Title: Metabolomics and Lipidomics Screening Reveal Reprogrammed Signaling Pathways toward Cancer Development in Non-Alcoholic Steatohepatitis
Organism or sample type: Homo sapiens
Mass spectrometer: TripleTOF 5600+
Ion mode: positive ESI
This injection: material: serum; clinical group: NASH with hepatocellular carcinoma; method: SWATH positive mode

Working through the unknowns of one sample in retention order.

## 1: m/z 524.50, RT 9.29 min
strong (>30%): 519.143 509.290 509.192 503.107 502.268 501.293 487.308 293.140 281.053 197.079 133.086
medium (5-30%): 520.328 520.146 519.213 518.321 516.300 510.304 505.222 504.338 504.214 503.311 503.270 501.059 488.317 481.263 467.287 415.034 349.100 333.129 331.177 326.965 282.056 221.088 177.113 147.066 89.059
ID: Reads as siloxane background ion. This scan alone may not settle the call. (p = 0.93)

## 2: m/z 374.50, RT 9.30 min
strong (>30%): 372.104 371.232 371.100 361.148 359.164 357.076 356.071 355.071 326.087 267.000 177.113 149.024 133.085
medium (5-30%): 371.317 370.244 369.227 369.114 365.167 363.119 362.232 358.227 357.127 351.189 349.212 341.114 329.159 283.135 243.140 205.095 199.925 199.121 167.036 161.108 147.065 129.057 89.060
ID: Reads as siloxane background ion. This scan alone may not settle the call. (p = 0.93)

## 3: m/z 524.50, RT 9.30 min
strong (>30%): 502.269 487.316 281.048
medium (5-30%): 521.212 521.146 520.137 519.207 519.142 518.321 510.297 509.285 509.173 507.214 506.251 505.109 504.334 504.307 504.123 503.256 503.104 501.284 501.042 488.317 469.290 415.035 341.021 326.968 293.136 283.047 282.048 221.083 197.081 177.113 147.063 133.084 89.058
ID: Reads as siloxane background ion. This scan alone may not settle the call. (p = 0.93)

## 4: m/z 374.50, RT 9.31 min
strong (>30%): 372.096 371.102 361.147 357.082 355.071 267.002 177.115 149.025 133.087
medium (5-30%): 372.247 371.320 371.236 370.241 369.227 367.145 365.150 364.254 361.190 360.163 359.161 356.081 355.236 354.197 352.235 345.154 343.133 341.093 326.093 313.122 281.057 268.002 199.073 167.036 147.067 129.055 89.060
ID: Reads as siloxane background ion. This scan alone may not settle the call. (p = 0.93)

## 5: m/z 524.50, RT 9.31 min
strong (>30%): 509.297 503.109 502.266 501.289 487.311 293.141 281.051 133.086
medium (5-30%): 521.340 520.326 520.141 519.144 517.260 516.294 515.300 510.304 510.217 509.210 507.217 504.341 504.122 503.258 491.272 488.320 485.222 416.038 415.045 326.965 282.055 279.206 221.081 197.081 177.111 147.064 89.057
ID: Reads as siloxane background ion. This scan alone may not settle the call. (p = 0.93)

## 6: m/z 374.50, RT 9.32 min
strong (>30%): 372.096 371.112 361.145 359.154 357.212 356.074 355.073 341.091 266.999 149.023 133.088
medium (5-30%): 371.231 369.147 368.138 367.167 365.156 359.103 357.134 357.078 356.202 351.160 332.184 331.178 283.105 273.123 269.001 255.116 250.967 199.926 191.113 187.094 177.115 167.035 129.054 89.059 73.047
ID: Reads as siloxane background ion. This scan alone may not settle the call. (p = 0.93)

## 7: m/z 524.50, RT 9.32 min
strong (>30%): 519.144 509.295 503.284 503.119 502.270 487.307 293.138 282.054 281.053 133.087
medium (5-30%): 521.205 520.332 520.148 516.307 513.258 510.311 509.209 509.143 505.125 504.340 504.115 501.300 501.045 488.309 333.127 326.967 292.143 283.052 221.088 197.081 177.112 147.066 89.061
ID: Reads as siloxane background ion. This scan alone may not settle the call. (p = 0.93)

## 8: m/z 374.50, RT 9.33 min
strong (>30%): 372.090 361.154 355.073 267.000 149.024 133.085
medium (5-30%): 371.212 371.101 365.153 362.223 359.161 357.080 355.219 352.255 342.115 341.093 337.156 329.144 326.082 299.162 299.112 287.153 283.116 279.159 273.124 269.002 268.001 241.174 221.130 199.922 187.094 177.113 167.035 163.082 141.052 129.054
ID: Reads as siloxane background ion. This scan alone may not settle the call. (p = 0.93)

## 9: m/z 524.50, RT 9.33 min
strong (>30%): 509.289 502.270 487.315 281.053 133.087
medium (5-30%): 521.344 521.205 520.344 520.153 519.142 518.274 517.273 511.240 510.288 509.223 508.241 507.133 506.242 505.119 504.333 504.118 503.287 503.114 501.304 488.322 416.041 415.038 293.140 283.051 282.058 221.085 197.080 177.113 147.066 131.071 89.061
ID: Reads as siloxane background ion. This scan alone may not settle the call. (p = 0.93)

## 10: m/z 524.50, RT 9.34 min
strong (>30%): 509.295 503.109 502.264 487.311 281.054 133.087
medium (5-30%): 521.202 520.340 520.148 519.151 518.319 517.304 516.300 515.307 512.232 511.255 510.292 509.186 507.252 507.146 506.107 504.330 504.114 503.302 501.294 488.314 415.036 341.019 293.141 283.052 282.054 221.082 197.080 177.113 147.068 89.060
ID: Reads as siloxane background ion. This scan alone may not settle the call. (p = 0.93)

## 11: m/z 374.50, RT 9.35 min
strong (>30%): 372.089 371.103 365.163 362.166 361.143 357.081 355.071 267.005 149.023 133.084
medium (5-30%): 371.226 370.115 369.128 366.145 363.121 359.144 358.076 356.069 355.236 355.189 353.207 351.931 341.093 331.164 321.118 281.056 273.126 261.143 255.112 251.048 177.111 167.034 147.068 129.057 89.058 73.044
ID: Reads as siloxane background ion. This scan alone may not settle the call. (p = 0.93)

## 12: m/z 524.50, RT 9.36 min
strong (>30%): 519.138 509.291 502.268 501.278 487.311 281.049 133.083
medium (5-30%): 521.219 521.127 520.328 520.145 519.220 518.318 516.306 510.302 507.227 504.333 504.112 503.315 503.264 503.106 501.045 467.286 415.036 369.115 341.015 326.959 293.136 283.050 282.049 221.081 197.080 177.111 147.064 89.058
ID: Reads as siloxane background ion. This scan alone may not settle the call. (p = 0.93)

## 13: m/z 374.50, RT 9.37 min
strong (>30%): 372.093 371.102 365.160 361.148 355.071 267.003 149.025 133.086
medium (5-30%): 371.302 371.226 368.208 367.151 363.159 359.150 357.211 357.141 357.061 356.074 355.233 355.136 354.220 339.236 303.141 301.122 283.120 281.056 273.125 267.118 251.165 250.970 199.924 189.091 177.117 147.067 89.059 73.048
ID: Reads as siloxane background ion. This scan alone may not settle the call. (p = 0.93)

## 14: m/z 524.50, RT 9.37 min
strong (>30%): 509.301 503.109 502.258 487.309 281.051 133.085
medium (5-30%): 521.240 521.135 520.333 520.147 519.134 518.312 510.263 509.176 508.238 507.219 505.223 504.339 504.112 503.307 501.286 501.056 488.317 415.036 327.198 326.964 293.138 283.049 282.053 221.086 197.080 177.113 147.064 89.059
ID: Reads as siloxane background ion. This scan alone may not settle the call. (p = 0.93)

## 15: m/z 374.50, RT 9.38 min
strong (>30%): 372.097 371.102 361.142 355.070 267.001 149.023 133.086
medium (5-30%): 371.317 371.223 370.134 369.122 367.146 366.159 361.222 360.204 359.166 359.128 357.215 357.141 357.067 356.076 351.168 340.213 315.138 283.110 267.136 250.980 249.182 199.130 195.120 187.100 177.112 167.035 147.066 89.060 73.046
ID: Reads as siloxane background ion. This scan alone may not settle the call. (p = 0.93)

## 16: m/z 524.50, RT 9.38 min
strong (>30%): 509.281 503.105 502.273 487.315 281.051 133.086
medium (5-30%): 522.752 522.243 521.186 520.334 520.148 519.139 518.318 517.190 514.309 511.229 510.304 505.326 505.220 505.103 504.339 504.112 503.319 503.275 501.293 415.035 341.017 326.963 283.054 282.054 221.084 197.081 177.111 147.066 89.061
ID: Reads as siloxane background ion. This scan alone may not settle the call. (p = 0.93)
